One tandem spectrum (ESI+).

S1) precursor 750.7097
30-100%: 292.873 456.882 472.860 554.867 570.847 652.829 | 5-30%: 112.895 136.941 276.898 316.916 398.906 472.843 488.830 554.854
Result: Best ion formula, uncertain: C51H92NO2+. Much of the strong signal is not assigned to this ion. RT 0.4 min.

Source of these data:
Sample origin: Homo sapiens
Sample metadata: clinical group: no significant arthralgia, stayed on therapy; treatment: before aromatase inhibitor therapy; time: baseline; method: positive mode; material: serum
Data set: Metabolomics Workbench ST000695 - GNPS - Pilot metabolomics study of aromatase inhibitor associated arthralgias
